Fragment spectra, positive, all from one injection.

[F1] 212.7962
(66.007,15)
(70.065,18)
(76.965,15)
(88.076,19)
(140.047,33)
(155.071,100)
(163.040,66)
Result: No formula scored well. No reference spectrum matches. Retention 4.7 min. Energy setting: 30.

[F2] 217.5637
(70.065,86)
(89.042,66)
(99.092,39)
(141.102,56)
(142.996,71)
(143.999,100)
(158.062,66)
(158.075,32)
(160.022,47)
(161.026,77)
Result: No formula scored well. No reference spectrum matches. Retention 3.1 min. Energy setting: 30.

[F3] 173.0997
(55.055,26) <C4H7+>
(57.070,63) <C4H9+>
(61.011,46) <C2H5S+>
(79.054,23) <C6H7+>
(107.086,38) <C8H11+>
(117.102,24)
(125.096,25) <C8H13O+>
(130.159,100)
(155.089,18) <C9H15S+>
(173.100,48) <C9H17OS+ precursor>
Result: Ion formula probably C9H17OS+. Confidence 0.82. The spectrum may be mixed. Retention 1.1 min. Energy setting: 30.
Ranked candidates for C9H16OS [M+H]+: 5-methyl-2-(methylsulfanylmethyl)hex-2-enal, CSCC(C=O)=CCC(C)C, p=0.14 | 2,2,4,4-tetramethyl-3-methylsulfanylcyclobutan-1-one, CSC1C(C)(C)C(=O)C1(C)C, p=0.10 | 4-methyl-2-(methylsulfanylmethyl)hex-2-enal, CCC(C)C=C(C=O)CSC, p=0.07 | other, p=0.69

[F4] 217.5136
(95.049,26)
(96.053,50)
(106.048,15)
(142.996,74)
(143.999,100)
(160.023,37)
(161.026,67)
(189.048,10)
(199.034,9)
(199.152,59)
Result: No formula scored well. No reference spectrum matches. Retention 1.2 min. Energy setting: 30.

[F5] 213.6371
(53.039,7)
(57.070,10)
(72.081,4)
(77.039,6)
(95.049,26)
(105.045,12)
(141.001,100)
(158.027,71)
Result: No formula scored well. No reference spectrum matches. The spectrum may be mixed. Retention 3.1 min. Energy setting: 30.

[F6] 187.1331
(71.049,49) <C4H7O+>
(81.070,44) <C6H9+>
(93.070,21) <C7H9+>
(95.086,22) <C7H11+>
(111.081,98) <C7H11O+>
(123.117,66) <C9H15+>
(133.101,31) <C10H13+>
(151.112,100) <C10H15O+>
(169.122,83) <C10H17O2+>
(170.118,24)
Result: Likely formula C10H18O3 ([M+H]+, ion C10H19O3+). Confidence 0.80. Retention 2.2 min. Energy setting: 30.

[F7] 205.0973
(130.065,64) <C9H8N+>
(131.060,100) <C8H7N2+>
(145.052,8)
(145.076,4) <C9H9N2+>
(146.060,28) <C9H8NO+>
(156.045,3)
(160.076,95) <C10H10NO+>
(173.071,20) <C10H9N2O+>
(174.079,5)
(205.098,5) <C11H13N2O2+ precursor>
Result: [M+H]+ of C11H12N2O2; best candidate, uncertain: 2-(1-methoxyindol-3-yl)acetamide, COn1cc(CC(N)=O)c2ccccc21. Confidence 0.53. Retention 1.1 min. Energy setting: 30.
Ranked candidates for C11H12N2O2 [M+H]+: 2-(1-methoxyindol-3-yl)acetamide, COn1cc(CC(N)=O)c2ccccc21, p=0.53 | 2-(1H-indol-3-yl)-N-methoxyacetamide, CONC(=O)Cc1c[nH]c2ccccc12, p=0.12 | other, p=0.35

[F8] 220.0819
(71.049,16) <C4H7O+>
(99.044,51) <C5H7O2+>
(117.055,79) <C5H9O3+>
(178.094,13)
(185.045,99) <C8H9O5+>
(187.083,8)
(202.057,9)
(203.055,100) <C8H11O6+>
(203.110,9)
(220.082,18) <C8H14NO6+ precursor>
Result: Ion formula probably C8H14NO6+. Confidence 0.89. Retention 2.2 min. Energy setting: 30.

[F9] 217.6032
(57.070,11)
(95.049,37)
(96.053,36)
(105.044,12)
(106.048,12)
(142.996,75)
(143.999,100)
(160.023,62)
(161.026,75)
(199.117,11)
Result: No formula scored well. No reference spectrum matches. Retention 3.1 min. Energy setting: 30.

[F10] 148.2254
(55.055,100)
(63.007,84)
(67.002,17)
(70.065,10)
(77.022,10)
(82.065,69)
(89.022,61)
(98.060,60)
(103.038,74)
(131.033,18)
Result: No formula scored well. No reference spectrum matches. Retention 1.2 min. Energy setting: 30.

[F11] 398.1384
(85.028,12) <C4H5O2+>
(146.060,38) <C9H8NO+>
(161.030,5)
(179.041,4)
(185.071,38) <C11H9N2O+>
(187.032,83) <C10H7N2S+>
(188.041,65) <C10H8N2S+•>
(219.059,100) <C11H11N2OS+>
Result: Likely formula C17H20N2O6S ([M+NH4]+, ion C17H24N3O6S+). Confidence 0.81. Retention 1.5 min. Energy setting: 30.

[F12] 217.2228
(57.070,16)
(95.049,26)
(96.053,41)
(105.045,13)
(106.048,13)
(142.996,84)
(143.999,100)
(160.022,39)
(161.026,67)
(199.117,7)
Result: No formula scored well. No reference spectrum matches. Retention 3.1 min. Energy setting: 30.

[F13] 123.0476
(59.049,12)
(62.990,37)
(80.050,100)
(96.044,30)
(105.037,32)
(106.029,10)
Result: Mass differences fit H2O to 105.037. Small ions: 59.049 C3H7O+. No formula scored well. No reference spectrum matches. The spectrum may be mixed. Retention 1.7 min. Energy setting: 30.

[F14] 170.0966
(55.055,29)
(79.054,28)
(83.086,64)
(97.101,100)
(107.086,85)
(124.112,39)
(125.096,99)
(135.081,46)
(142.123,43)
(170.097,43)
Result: Ion formula probably C12H12N+. This spectrum alone may not be enough to confirm it. The spectrum may be mixed. Retention 0.5 min. Energy setting: 30.

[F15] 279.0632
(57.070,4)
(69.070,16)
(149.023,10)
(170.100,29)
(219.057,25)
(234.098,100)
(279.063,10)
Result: The ion is C12H16KO5+. This ion alone may not settle the call. Much of the strong signal is not assigned to this ion. Retention 1.0 min. Energy setting: 30.

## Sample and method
Organism or sample type: Arabidopsis thaliana
Acquired on: Thermo Q Exactive HF hybrid Orbitrap
Material: plant tissue
Method: HILIC amide, positive mode
Project: Arabidopsis Nit1 knockout metabolomics
Repository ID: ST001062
